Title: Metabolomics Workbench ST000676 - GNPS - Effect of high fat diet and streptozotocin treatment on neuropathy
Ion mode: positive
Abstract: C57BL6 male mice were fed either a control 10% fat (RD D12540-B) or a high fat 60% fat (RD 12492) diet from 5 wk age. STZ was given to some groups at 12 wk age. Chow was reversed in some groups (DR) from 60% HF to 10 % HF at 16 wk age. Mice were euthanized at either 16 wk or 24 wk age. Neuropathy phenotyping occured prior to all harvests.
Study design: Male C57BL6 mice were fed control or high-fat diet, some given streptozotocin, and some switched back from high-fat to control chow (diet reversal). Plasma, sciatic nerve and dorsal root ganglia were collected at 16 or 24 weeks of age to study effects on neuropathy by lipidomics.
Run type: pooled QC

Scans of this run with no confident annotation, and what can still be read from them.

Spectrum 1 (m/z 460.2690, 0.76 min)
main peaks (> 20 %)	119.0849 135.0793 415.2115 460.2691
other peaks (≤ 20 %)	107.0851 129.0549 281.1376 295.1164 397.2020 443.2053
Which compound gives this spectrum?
Precursor loses C2H7N to 415.2115. Best ion formula, uncertain: C26H38NO6+.

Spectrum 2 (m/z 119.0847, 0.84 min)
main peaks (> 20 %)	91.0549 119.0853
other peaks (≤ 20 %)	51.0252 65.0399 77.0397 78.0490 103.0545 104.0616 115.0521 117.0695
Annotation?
Ion formula C9H11+; adduct and structure open. May be an in-source fragment.

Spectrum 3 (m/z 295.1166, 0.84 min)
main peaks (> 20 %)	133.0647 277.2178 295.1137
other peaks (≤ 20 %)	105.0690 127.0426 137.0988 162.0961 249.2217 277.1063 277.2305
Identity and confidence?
Precursor loses H2O to 277.1063, C6H10O5 to 133.0647. By mass alone: 105.0690 C8H9+.

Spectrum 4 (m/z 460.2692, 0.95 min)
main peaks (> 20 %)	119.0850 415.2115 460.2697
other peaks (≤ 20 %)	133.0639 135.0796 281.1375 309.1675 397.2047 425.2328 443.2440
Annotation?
Precursor loses C2H7N to 415.2115. Assigned ions: 443.2440 C26H35O6+, 425.2328 C26H33O5+, 415.2115 C24H31O6+, 281.1375 C15H21O5+, 135.0796 C9H11O+, 119.0850 C9H11+. Best ion formula, uncertain: C26H38NO6+.

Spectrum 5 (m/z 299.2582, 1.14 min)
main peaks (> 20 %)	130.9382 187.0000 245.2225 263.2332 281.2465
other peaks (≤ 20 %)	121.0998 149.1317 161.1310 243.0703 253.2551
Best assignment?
Precursor loses H2O to 281.2465.

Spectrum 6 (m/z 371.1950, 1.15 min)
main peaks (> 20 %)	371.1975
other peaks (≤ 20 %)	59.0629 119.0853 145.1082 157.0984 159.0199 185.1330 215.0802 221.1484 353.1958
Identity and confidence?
By mass alone: 119.0853 C9H11+.

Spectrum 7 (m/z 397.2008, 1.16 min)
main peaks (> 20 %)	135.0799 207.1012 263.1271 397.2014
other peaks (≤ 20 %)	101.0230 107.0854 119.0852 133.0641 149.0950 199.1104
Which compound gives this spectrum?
Best ion formula, uncertain: C24H29O5+.
Chance of each structure for C24H30O6 [M+H-H2O]+: Dimethyldibenzylidene sorbitol, Cc1ccc(C2OC3COC(c4ccc(C)c(C)c4)OC3C(C(O)CO)O2)cc1C, p=0.10; Cc1cc(C)cc(C2OC3COC(c4cc(C)cc(C)c4)OC3C(C(O)CO)O2)c1, p=0.03; other, p=0.87

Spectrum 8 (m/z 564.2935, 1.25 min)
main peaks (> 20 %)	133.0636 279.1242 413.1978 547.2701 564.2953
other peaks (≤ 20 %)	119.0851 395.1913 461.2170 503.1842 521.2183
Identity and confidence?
Best ion formula, uncertain: C33H42NO7+.

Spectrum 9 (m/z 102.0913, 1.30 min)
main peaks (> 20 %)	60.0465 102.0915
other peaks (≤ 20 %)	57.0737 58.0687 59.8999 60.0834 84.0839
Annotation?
Best ion formula, uncertain: C5H12NO+.

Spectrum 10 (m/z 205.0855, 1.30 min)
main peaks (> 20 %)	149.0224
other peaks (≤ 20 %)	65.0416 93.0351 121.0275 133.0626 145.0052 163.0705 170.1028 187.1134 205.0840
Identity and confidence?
Precursor loses C4H8 to 149.0224. [M+H-H2O]+ of C12H14O4; best candidate, uncertain: Monobutyl phthalate, CCCCOC(=O)c1ccccc1C(=O)O. Likely class: Benzene and substituted derivatives. This scan alone may not settle the call.
Chance of each structure for C12H14O4 [M+H-H2O]+: Monobutyl phthalate, CCCCOC(=O)c1ccccc1C(=O)O, p=0.53; other, p=0.47

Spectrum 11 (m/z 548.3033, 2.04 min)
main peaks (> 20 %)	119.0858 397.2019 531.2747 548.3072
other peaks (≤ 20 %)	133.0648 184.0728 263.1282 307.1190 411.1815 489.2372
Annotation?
Precursor loses NH3 to 531.2747. By mass alone: 119.0858 C9H11+. Formula candidates: C30H46NO6S+ (score 0.25, explains 90%).

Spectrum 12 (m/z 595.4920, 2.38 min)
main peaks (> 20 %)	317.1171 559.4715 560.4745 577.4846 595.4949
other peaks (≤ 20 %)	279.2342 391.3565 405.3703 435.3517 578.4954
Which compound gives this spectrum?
Precursor loses 2 H2O to 559.4715. Fragment formulas: 577.4846 C36H65O5+, 559.4715 C36H63O4+. Ion C36H67O6+, likely [M+H]+ of C36H66O6; structure open.

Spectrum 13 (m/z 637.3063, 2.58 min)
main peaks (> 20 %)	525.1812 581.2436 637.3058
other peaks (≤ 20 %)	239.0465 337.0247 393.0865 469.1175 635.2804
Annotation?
Precursor loses C4H8 to 581.2436. Best ion formula, uncertain: C33H51O8P2+. This ion alone may not settle the call.

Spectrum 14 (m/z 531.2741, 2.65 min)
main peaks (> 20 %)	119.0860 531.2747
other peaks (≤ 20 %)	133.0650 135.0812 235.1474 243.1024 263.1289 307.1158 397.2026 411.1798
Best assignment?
Best ion formula, uncertain: C33H39O6+. This ion alone may not settle the call.

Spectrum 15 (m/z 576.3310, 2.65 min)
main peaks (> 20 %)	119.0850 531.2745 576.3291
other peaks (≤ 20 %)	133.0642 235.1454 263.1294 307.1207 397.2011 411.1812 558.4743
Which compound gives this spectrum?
Precursor loses C2H7N to 531.2745. By mass alone: 119.0850 C9H11+. Formula candidates: C35H46NO6+ (score 0.45, explains 83%).

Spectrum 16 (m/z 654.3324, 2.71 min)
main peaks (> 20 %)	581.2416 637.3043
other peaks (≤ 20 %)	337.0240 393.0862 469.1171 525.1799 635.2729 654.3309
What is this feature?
Precursor loses NH3 to 637.3043. [M+NH4]+ of C33H50O8P2; best candidate, uncertain: CC(C)(C)c1ccc(OP2(=O)OCC3(CO2)COP(=O)(Oc2ccc(C(C)(C)C)cc2C(C)(C)C)OC3)c(C(C)(C)C)c1.
Chance of each structure for C33H50O8P2 [M+NH4]+: CC(C)(C)c1ccc(OP2(=O)OCC3(CO2)COP(=O)(Oc2ccc(C(C)(C)C)cc2C(C)(C)C)OC3)c(C(C)(C)C)c1, p=0.63; other, p=0.37

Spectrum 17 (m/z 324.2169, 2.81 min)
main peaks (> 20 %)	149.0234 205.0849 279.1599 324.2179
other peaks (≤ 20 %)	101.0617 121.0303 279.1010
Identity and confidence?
Precursor loses C2H7N to 279.1599. Ion formula C18H30NO4+; adduct and structure open. This scan alone may not settle the call.

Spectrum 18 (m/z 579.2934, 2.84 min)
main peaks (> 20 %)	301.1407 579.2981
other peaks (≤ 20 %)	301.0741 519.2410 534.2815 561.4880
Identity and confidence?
Best ion formula, uncertain: C32H44NaO8+.

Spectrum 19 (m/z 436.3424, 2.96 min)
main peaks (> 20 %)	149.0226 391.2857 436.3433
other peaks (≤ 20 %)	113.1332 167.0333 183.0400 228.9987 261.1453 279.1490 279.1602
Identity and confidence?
Precursor loses C2H7N to 391.2857. [M+NH4]+ of C26H42O4; a weak lead is Diisononyl phthalate, CC(C)CCCCCCOC(=O)c1ccccc1C(=O)OCCCCCCC(C)C or something close to it. Likely class: Benzene and substituted derivatives. This scan alone may not settle the call.
Chance of each structure for C26H42O4 [M+NH4]+: Diisononyl phthalate, CC(C)CCCCCCOC(=O)c1ccccc1C(=O)OCCCCCCC(C)C, p=0.20; 2-octadecoxycarbonylbenzoic acid, CCCCCCCCCCCCCCCCCCOC(=O)c1ccccc1C(=O)O, p=0.04; Dinonyl phthalate, CCCCCCCCCOC(=O)c1ccccc1C(=O)OCCCCCCCCC, p=0.03; 2-(11-methylheptadecoxycarbonyl)benzoic acid, CCCCCCC(C)CCCCCCCCCCOC(=O)c1ccccc1C(=O)O, p=0.03; Octyl decyl phthalate, CCCCCCCCCCOC(=O)c1ccccc1C(=O)OCCCCCCCC, p=0.03; other, p=0.67

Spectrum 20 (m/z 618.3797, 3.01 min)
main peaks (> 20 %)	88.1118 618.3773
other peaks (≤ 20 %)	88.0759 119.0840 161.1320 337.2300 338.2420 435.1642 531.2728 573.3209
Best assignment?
Precursor loses C2H7N to 573.3209. By mass alone: 88.1118 C5H14N+, 88.0759 C4H10NO+.

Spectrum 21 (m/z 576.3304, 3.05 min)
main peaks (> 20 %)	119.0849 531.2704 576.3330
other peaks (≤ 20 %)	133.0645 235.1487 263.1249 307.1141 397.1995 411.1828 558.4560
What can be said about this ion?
Precursor loses C2H7N to 531.2704. By mass alone: 119.0849 C9H11+.

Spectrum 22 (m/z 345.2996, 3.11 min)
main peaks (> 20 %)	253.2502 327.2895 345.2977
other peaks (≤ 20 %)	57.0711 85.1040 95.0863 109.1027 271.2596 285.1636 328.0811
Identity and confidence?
Precursor loses H2O to 327.2895. A weak lead: MG 17:0, C20H40O4, [M+H]+. This scan alone may not settle the call.

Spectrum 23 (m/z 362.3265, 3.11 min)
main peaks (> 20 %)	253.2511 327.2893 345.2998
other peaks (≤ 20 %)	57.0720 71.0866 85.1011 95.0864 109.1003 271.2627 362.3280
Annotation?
Precursor loses NH3 to 345.2998, H2O + NH3 to 327.2893. Probably MG 17:0, C20H40O4, as [M+NH4]+.

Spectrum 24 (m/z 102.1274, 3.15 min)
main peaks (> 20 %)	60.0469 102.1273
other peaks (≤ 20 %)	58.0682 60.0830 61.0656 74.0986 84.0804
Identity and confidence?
Best ion formula, uncertain: C6H16N+.

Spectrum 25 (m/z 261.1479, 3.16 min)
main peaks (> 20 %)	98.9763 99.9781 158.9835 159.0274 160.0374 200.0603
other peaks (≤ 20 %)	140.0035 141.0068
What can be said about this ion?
Best ion formula, uncertain: C16H21O3+. May be an in-source fragment.

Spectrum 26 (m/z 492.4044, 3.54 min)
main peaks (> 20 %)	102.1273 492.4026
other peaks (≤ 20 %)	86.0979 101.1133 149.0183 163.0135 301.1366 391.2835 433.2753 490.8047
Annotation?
Best ion formula, uncertain: C30H54NO4+. This scan alone may not settle the call.

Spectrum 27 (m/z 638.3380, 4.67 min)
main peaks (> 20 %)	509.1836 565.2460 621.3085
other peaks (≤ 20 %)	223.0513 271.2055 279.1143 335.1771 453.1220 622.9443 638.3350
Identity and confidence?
Precursor loses NH3 to 621.3085. Best ion formula, uncertain: C33H54NO7P2+.
Chance of each structure for C33H50O7P2 [M+NH4]+: CC(C)(C)c1ccc(OP2OCC3(CO2)COP(=O)(Oc2ccc(C(C)(C)C)cc2C(C)(C)C)OC3)c(C(C)(C)C)c1, p=0.39; other, p=0.61

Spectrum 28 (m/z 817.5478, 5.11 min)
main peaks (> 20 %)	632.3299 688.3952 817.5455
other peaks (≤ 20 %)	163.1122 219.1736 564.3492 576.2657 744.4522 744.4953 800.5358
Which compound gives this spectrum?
Best ion formula, uncertain: C48H73N4O7+. This scan alone may not settle the call.

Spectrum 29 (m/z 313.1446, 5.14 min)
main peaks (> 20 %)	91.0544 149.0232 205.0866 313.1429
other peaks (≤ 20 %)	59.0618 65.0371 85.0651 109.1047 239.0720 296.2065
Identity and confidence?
Fragment formulas: 205.0866 C12H13O3+, 149.0232 C8H5O3+, 91.0544 C7H7+. Likely Benzyl butyl phthalate, CCCCOC(=O)c1ccccc1C(=O)OCc1ccccc1 or a close isomer (C19H20O4, [M+H]+). Likely class: Benzene and substituted derivatives.
Chance of each structure for C19H20O4 [M+H]+: Benzyl butyl phthalate, CCCCOC(=O)c1ccccc1C(=O)OCc1ccccc1, p=0.72; other, p=0.28

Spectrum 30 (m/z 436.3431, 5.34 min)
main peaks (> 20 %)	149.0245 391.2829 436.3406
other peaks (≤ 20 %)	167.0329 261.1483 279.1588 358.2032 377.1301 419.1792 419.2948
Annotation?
Precursor loses C2H7N to 391.2829. [M+NH4]+ of C26H42O4; a weak lead is Diisononyl phthalate, CC(C)CCCCCCOC(=O)c1ccccc1C(=O)OCCCCCCC(C)C or something close to it. Likely class: Benzene and substituted derivatives. This scan alone may not settle the call.
Chance of each structure for C26H42O4 [M+NH4]+: Diisononyl phthalate, CC(C)CCCCCCOC(=O)c1ccccc1C(=O)OCCCCCCC(C)C, p=0.23; Dinonyl phthalate, CCCCCCCCCOC(=O)c1ccccc1C(=O)OCCCCCCCCC, p=0.05; Octyl decyl phthalate, CCCCCCCCCCOC(=O)c1ccccc1C(=O)OCCCCCCCC, p=0.05; bis(2-ethylheptyl) benzene-1,2-dicarboxylate, CCCCCC(CC)COC(=O)c1ccccc1C(=O)OCC(CC)CCCCC, p=0.03; 2-octadecoxycarbonylbenzoic acid, CCCCCCCCCCCCCCCCCCOC(=O)c1ccccc1C(=O)O, p=0.03; other, p=0.61
